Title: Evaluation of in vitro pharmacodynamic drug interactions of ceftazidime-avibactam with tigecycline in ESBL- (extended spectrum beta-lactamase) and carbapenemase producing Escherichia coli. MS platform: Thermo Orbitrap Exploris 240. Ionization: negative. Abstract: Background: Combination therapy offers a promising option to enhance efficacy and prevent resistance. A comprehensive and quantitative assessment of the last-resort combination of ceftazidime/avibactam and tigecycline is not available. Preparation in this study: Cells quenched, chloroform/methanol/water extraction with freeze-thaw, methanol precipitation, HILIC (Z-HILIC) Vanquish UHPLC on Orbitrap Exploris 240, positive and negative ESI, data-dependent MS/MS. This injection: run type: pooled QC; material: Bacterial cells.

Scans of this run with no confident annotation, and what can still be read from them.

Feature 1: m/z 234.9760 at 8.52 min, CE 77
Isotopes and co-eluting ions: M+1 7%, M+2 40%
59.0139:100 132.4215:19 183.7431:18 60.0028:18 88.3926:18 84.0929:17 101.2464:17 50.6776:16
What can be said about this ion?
Reads as inorganic or metal-containing ion. This scan alone may not settle the call. Estimated probability 0.78.

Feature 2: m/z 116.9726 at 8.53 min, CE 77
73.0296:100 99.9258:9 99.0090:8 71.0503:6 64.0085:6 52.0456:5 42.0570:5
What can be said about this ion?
Unknown. The spectrum may be mixed.

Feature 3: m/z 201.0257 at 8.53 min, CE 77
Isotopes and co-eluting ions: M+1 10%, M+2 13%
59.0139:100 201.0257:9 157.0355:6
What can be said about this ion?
Candidate ion formulas, none certain: C5H13O4S2- (score 0.19, explains 56%).

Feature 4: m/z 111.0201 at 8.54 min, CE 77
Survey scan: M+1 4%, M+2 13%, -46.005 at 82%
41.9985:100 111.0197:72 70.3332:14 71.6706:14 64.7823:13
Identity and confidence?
Ion formula C4H3N2O2-; adduct and structure open. This scan alone may not settle the call. Estimated probability 0.98.
Peaks: 41.9985 = CNO- loss of C3H3NO; 111.0197 = precursor

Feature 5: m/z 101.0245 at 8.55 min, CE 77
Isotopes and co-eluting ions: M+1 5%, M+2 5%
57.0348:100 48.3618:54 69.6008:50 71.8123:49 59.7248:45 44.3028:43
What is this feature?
Ion formula C4H5O3-; adduct and structure open. This scan alone may not settle the call. Much of the strong signal is not assigned to this ion.

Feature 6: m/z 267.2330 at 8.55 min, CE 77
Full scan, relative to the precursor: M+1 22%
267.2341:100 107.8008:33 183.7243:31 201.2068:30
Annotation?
Ion formula probably C17H31O2-. This scan alone may not settle the call.

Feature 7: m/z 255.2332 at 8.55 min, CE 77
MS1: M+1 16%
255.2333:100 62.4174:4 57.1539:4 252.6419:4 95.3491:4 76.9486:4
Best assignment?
Ion formula probably C16H31O2-. This scan alone may not settle the call.

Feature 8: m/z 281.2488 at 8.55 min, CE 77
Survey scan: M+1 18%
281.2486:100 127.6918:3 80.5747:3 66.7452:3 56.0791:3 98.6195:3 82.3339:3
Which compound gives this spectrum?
Ion formula C18H33O2-; adduct and structure open. This scan alone may not settle the call.

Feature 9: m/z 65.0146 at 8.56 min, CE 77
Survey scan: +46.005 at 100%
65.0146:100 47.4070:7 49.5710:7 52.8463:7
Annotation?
Ion formula C3HN2-; adduct and structure open. This scan alone may not settle the call.

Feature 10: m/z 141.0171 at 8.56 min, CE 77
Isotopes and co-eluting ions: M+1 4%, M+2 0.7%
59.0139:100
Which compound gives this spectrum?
Ion formula probably C4H6NaO4-. Another ion of the same compound would help confirm this. Estimated probability 0.82.
Peaks: 59.0139 = C2H3O2- loss of C2H3NaO2

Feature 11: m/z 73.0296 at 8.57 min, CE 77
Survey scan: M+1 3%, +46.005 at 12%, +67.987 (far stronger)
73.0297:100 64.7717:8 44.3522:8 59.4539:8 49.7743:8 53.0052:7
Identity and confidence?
Ion formula C3H5O2-; adduct and structure open. This scan alone may not settle the call.

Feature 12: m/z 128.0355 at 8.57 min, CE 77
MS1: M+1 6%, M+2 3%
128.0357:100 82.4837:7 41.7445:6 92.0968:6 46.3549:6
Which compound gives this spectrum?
Ion formula probably C5H6NO3-. This scan alone may not settle the call.

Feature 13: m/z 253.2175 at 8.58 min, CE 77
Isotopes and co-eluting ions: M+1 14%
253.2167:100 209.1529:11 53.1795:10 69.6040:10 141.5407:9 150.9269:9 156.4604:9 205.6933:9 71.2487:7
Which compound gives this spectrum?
Ion formula C16H29O2-; adduct and structure open. This scan alone may not settle the call.

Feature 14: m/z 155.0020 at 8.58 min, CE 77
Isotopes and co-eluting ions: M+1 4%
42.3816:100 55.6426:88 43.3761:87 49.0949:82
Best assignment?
Ion formula probably C3H7O5S-. This scan alone may not settle the call. Much of the strong signal is not assigned to this ion.

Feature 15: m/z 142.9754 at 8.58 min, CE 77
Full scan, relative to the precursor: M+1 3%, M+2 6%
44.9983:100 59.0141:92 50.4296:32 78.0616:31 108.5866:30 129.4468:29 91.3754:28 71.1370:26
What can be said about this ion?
Probably not a sample metabolite as such: salt cluster ion, C3H4O4K-. This scan alone may not settle the call. Estimated probability 0.95.

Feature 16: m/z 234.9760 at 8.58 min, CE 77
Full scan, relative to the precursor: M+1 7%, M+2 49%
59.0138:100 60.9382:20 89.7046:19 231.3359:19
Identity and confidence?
Reads as inorganic or metal-containing ion. This scan alone may not settle the call. Estimated probability 0.78.
